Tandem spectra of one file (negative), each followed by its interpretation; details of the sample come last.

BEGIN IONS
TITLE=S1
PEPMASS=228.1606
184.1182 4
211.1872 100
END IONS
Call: Best ion formula, uncertain: C12H22NO3-. Much of the strong signal is not assigned to this ion. It comes off at 57.8 min. Collision energy 35.

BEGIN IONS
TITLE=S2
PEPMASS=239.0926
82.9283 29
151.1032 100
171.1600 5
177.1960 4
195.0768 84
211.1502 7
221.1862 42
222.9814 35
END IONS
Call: Best ion formula, uncertain: C12H15O5-. Much of the strong signal is not assigned to this ion. It comes off at 58.1 min. Collision energy 35.

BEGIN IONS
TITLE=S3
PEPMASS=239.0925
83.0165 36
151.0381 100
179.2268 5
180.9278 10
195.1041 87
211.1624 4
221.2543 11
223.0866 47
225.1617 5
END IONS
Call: Likely formula C12H16O5 ([M-H]-, ion C12H15O5-). Much of the strong signal is not assigned to this ion. It comes off at 58.2 min. Collision energy 35.

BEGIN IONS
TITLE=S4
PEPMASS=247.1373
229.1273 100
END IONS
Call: Best ion formula, uncertain: C12H23O3S-. Confidence 0.85. It comes off at 58.2 min. Collision energy 35.
Peaks: 229.1273 = C12H21O2S- (loss of H2O)

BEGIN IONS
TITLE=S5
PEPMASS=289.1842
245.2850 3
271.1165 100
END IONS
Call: Best ion formula, uncertain: C15H29O3S-. A better scan would help confirm this. Much of the strong signal is not assigned to this ion. It comes off at 58.3 min. Collision energy 35.

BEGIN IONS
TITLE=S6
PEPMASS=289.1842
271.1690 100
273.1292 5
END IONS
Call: Best ion formula, uncertain: C15H29O3S-. A better scan would help confirm this. Much of the strong signal is not assigned to this ion. It comes off at 58.4 min. Collision energy 35.

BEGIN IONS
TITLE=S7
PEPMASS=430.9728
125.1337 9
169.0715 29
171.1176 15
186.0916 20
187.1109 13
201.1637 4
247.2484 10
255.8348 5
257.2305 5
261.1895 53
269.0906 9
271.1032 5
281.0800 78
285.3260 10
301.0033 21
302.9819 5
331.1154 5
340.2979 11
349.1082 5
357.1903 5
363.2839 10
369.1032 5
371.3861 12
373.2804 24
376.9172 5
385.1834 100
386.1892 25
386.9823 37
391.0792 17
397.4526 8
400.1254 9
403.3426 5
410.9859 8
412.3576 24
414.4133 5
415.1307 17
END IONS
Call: Precursor loses CO2 to 386.9823. It comes off at 59.0 min. Collision energy 35.

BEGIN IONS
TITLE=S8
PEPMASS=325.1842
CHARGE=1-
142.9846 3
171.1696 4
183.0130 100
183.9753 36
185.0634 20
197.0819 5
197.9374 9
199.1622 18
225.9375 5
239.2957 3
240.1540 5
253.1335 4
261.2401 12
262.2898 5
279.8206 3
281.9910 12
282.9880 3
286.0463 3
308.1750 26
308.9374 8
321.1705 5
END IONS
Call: Best ion formula, uncertain: C18H29O3S-. Confidence 0.66. It comes off at 59.2 min. Collision energy 35.
Structure candidates for C18H30O3S [M-H]-, most likely first: Dodecylbenzenesulfonic acid, CCCCCCCCCCCCc1ccc(S(=O)(=O)O)cc1, p=0.10 | 2-dodecylbenzenesulfonic acid, CCCCCCCCCCCCc1ccccc1S(=O)(=O)O, p=0.08 | 4-dodecan-3-ylbenzenesulfonic acid, CCCCCCCCCC(CC)c1ccc(S(=O)(=O)O)cc1, p=0.06 | something else, p=0.76
Peaks: 185.0634 = C9H13O2S- (loss of C9H16O) | 183.0130 = C8H7O3S- (loss of C10H22)

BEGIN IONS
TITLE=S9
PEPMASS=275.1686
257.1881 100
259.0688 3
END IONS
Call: Best ion formula, uncertain: C14H27O3S-. A better scan would help confirm this. Much of the strong signal is not assigned to this ion. It comes off at 60.7 min. Collision energy 35.

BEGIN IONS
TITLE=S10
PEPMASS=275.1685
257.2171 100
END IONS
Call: Best ion formula, uncertain: C14H27O3S-. A better scan would help confirm this. Much of the strong signal is not assigned to this ion. It comes off at 60.8 min. Collision energy 35.

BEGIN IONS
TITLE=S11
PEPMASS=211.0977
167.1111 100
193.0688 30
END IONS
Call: Likely formula C11H16O4 ([M-H]-, ion C11H15O4-). It comes off at 60.8 min. Collision energy 35.

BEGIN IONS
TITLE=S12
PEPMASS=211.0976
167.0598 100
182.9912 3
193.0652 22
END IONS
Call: Best ion formula, uncertain: C11H15O4-. Much of the strong signal is not assigned to this ion. It comes off at 60.9 min. Collision energy 35.

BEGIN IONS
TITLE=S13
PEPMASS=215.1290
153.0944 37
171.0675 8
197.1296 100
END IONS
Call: Best ion formula, uncertain: C11H19O4-. Much of the strong signal is not assigned to this ion. It comes off at 61.0 min. Collision energy 35.

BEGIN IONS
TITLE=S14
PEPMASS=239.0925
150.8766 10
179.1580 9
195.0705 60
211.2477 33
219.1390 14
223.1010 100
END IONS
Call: Best ion formula, uncertain: C12H15O5-. Much of the strong signal is not assigned to this ion. It comes off at 61.0 min. Collision energy 35.

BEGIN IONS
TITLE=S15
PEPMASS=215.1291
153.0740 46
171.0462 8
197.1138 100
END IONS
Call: Likely formula C11H20O4 ([M-H]-, ion C11H19O4-). Much of the strong signal is not assigned to this ion. It comes off at 61.1 min. Collision energy 35.

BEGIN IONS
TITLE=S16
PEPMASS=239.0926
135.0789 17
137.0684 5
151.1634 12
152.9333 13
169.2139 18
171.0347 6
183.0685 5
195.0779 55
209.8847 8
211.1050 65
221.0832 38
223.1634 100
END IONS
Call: Best ion formula, uncertain: C12H15O5-. Much of the strong signal is not assigned to this ion. It comes off at 61.1 min. Collision energy 35.

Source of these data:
Mass spectrometer: LTQ-FT (Thermo Fisher Scientific)
This injection: blank or medium control
Study: LC-MS analysis of parsley
